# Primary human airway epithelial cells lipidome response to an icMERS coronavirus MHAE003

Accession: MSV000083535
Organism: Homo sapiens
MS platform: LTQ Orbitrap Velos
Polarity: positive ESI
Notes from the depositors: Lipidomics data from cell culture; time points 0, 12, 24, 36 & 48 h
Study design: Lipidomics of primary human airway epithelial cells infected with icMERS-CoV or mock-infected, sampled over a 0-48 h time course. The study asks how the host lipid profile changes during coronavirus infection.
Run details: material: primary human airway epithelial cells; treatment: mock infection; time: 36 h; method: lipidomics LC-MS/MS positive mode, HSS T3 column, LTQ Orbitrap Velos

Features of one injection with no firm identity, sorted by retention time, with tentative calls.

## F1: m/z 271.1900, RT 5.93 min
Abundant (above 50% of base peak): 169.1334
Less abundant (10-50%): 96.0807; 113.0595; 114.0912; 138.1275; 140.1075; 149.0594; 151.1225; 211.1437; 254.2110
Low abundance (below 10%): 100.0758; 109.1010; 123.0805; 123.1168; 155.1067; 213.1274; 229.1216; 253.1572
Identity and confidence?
Best ion formula, uncertain: C15H27O4+. A better scan would help confirm this.

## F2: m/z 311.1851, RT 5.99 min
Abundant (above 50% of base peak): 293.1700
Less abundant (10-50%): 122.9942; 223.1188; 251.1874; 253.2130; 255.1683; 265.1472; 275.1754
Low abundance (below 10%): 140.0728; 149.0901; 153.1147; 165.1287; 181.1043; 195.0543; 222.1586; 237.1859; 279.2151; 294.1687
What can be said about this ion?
Best ion formula, uncertain: C17H27O5+. A better scan would help confirm this.

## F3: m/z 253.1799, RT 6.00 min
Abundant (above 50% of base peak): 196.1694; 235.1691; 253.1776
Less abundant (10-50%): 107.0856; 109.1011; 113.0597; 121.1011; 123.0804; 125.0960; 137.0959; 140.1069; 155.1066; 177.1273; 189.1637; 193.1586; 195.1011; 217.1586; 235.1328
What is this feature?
Neutral losses: H2O to 235.1691, 2 H2O to 217.1586, C2H4O2 to 193.1586, CH2O2 + H2O to 189.1637. Low-mass fragments fit 121.1011 C9H13+, 109.1011 C8H13+, 107.0856 C8H11+.

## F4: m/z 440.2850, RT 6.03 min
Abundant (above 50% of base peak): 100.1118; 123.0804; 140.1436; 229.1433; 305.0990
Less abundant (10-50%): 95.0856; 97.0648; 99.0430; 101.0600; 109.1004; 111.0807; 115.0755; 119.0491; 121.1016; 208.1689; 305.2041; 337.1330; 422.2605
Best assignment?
Low-mass fragments fit 140.1436 C9H18N+, 121.1016 C9H13+, 115.0755 C6H11O2+, 111.0807 C7H11O+, 109.1004 C8H13+, 101.0600 C5H9O2+, 100.1118 C6H14N+, 95.0856 C7H11+.

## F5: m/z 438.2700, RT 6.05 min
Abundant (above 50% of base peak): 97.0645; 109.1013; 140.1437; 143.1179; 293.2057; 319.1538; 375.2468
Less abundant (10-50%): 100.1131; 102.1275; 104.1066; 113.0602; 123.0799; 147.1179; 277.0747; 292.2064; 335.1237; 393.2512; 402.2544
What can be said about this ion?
Low-mass fragments fit 140.1437 C9H18N+, 113.0602 C6H9O2+, 109.1013 C8H13+, 104.1066 C5H14NO+, 102.1275 C6H16N+. Often a marker: 104.1066 (choline); isomers are possible.

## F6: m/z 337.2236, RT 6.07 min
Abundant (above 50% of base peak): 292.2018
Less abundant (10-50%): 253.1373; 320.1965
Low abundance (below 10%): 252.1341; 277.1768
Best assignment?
Formula candidates: C17H29N4O3+ (score 0.88, explains 79%). If right, neutral C17H28N4O3, [M+H]+. If C17H29N4O3+: assigned ions: 320.1965 C17H26N3O3+, 292.2018 C16H26N3O2+, 252.1341 C12H18N3O3+. Neutral losses: NH3 to 320.1965, CH3NO to 292.2018.

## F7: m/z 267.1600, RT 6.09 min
Abundant (above 50% of base peak): 267.1585 [C15H23O4+ precursor]
Less abundant (10-50%): 123.0804 [C8H11O+ loss of C7H12O3]; 169.0859 [C9H13O3+ loss of C6H10O]; 249.1482 [C15H21O3+ loss of H2O]; 249.1843
Low abundance (below 10%): 105.0337 [C7H5O+ loss of C8H18O3]; 109.0648 [C7H9O+ loss of C8H14O3]; 121.1012 [C9H13+ loss of C6H10O4]; 125.0960 [C8H13O+ loss of C7H10O3]; 137.0961 [C9H13O+ loss of C6H10O3]; 139.0754 [C8H11O2+ loss of C7H12O2]; 139.1116 [C9H15O+ loss of C6H8O3]; 193.1226 [C12H17O2+ loss of C3H6O2]; 203.1430 [C14H19O+ loss of CH2O2 + H2O]; 209.1171 [C12H17O3+ loss of C3H6O]; 221.1537 [C14H21O2+ loss of CH2O2]; 221.1903; 231.1381 [C15H19O2+ loss of 2 H2O]
Which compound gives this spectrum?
Ion C15H23O4+, likely [M+H]+ of C15H22O4; structure open. (p = 0.87)

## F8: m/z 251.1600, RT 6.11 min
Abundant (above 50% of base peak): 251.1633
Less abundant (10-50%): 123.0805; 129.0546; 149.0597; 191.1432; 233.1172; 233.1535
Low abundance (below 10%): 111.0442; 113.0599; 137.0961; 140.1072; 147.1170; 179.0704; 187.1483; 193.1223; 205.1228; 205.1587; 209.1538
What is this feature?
Low-mass fragments fit 113.0599 C6H9O2+.

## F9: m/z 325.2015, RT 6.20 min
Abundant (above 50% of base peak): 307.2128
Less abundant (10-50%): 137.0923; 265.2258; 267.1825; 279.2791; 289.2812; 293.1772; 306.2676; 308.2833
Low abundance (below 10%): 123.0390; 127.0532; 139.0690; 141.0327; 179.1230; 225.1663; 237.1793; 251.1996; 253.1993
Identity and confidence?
The ion is C18H29O5+. A better scan would help confirm this. Much of the strong signal is not assigned to this ion.

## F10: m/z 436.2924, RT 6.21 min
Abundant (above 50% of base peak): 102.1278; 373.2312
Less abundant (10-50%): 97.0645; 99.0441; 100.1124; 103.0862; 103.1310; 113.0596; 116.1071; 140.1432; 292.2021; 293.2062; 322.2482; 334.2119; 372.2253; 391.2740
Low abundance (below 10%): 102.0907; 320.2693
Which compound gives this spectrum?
Low-mass fragments fit 140.1432 C9H18N+, 116.1071 C6H14NO+, 103.0862 C4H11N2O+, 102.1278 C6H16N+, 100.1124 C6H14N+.

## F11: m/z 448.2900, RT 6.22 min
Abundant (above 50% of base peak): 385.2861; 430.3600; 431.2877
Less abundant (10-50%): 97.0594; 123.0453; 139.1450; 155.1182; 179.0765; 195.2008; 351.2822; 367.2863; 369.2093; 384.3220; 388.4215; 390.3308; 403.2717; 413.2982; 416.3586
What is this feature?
Best ion formula, uncertain: C22H42NO8+. A better scan would help confirm this.

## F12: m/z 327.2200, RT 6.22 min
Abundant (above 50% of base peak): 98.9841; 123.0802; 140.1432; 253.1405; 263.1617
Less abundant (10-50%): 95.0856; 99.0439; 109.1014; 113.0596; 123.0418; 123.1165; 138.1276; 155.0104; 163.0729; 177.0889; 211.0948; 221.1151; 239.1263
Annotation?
Low-mass fragments fit 140.1432 C9H18N+, 138.1276 C9H16N+, 123.1165 C9H15+, 109.1014 C8H13+, 95.0856 C7H11+.

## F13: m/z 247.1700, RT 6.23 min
Abundant (above 50% of base peak): 247.1689 [C16H23O2+ precursor]
Less abundant (10-50%): 149.0597 [C9H9O2+ loss of C7H14]; 189.0910 [C12H13O2+ loss of C4H10]
Low abundance (below 10%): 125.0597 [C7H9O2+ loss of C9H14]; 135.0804 [C9H11O+ loss of C7H12O]; 149.0961 [C10H13O+ loss of C6H10O]; 151.0754 [C9H11O2+ loss of C7H12]; 173.0961 [C12H13O+ loss of C4H10O]; 187.1117 [C13H15O+ loss of C3H8O]; 187.1480 [C14H19+ loss of C2H4O2]; 189.1274 [C13H17O+ loss of C3H6O]; 201.1273 [C14H17O+ loss of C2H6O]; 205.1222 [C13H17O2+ loss of C3H6]; 205.1583 [C14H21O+ loss of C2H2O]; 217.1221 [C14H17O2+ loss of C2H6]; 219.1378 [C14H19O2+ loss of C2H4]; 229.1223; 229.1586 [C16H21O+ loss of H2O]
Which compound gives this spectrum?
Ion C16H23O2+, likely [M+H]+ of C16H22O2; structure open. (p = 0.75)

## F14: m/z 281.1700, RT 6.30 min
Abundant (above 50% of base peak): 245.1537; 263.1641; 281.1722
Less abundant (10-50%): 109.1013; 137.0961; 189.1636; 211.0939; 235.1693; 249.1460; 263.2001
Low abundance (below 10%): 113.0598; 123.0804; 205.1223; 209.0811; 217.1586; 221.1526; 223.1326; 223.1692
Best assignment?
Low-mass fragments fit 109.1013 C8H13+.

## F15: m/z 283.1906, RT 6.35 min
Abundant (above 50% of base peak): 119.0491 [C8H7O+ loss of C8H20O3]
Less abundant (10-50%): 102.0914; 109.1012 [C8H13+ loss of C8H14O4]; 123.1168 [C9H15+ loss of C7H12O4]; 181.0970; 199.1075; 219.1743 [C15H23O+ loss of CH2O2 + H2O]; 223.1689 [C14H23O2+ loss of C2H4O2]; 237.1848 [C15H25O2+ loss of CH2O2]; 239.1754; 247.1692 [C16H23O2+ loss of 2 H2O]; 265.1796 [C16H25O3+ loss of H2O]
Low abundance (below 10%): 137.0961 [C9H13O+ loss of C7H14O3]; 155.1069 [C9H15O2+ loss of C7H12O2]; 155.1167; 182.0812; 210.1853; 229.1579 [C16H21O+ loss of 3 H2O]
Which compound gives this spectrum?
Best ion formula, uncertain: C16H27O4+. (p = 0.90)

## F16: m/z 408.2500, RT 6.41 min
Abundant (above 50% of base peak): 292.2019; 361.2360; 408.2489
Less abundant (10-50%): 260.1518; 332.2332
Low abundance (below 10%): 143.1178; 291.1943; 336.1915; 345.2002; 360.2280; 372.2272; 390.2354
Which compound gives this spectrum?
Formula candidates: C21H34N3O5+ (score 0.18, explains 92%).

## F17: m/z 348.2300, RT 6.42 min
Abundant (above 50% of base peak): 348.2280 [C19H30N3O3+ precursor]
Less abundant (10-50%): 292.2019 [C16H26N3O2+ loss of C3H4O]; 330.2177 [C19H28N3O2+ loss of H2O]
Low abundance (below 10%): 136.0617; 181.0971 [C9H13N2O2+ loss of C10H17NO]; 208.1441; 209.1285 [C11H17N2O2+ loss of C8H13NO]; 246.1597; 247.1449 [C14H19N2O2+ loss of C5H11NO]; 264.1707 [C14H22N3O2+ loss of C5H8O]; 265.1546 [C14H21N2O3+ loss of C5H9N]; 274.1548 [C15H20N3O2+ loss of C4H10O]; 275.1763; 277.1768; 278.1803; 293.1858 [C16H25N2O3+ loss of C3H5N]
Annotation?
Ion C19H30N3O3+, likely [M+H]+ of C19H29N3O3; structure open. (p = 0.74)

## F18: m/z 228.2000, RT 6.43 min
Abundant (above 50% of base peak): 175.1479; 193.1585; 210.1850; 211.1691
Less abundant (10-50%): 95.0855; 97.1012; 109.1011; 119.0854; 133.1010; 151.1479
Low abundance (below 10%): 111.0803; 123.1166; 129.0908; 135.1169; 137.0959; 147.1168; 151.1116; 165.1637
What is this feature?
Not annotated.

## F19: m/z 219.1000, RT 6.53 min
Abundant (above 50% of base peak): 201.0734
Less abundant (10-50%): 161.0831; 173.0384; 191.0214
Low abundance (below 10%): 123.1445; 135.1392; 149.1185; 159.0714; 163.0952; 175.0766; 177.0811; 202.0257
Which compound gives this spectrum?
The ion is C13H15O3+. A better scan would help confirm this. Much of the strong signal is not assigned to this ion.

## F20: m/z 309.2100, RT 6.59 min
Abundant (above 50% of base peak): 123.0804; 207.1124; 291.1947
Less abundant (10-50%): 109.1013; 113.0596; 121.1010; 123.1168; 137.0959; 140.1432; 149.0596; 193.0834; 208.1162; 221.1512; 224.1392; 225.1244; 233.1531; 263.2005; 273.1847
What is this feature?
Low-mass fragments fit 140.1432 C9H18N+, 123.1168 C9H15+, 121.1010 C9H13+, 109.1013 C8H13+.

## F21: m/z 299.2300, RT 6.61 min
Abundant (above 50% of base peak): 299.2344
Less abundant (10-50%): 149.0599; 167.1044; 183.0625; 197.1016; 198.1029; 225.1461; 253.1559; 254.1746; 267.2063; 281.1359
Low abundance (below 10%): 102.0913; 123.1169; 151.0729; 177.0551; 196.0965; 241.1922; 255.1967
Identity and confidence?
Not annotated.

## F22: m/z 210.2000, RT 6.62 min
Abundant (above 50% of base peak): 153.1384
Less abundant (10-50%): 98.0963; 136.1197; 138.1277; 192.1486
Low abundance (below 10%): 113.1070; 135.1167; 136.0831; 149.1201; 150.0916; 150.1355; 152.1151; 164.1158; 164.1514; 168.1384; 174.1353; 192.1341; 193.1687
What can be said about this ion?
Unknown.

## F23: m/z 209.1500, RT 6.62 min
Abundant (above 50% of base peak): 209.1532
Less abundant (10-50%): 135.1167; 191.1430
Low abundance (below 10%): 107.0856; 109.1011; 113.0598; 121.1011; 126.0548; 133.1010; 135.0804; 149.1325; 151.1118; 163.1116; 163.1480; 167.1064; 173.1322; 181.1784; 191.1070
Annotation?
Unknown.

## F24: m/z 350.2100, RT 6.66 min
Abundant (above 50% of base peak): 266.1497 [C13H20N3O3+ loss of C5H8O]; 308.1969 [C16H26N3O3+ loss of C2H2O]
Less abundant (10-50%): 332.1969 [C18H26N3O3+ loss of H2O]; 350.2083 [C18H28N3O4+ precursor]
Low abundance (below 10%): 224.1391
Best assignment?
Ion C18H28N3O4+, likely [M+H]+ of C18H27N3O4; structure open. (p = 0.74)

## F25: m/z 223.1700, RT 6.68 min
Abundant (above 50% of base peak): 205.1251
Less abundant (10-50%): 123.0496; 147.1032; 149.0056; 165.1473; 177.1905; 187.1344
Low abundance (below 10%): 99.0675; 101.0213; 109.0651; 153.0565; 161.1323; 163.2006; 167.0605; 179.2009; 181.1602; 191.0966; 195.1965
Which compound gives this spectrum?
The ion is C14H23O2+. A better scan would help confirm this. Much of the strong signal is not assigned to this ion.
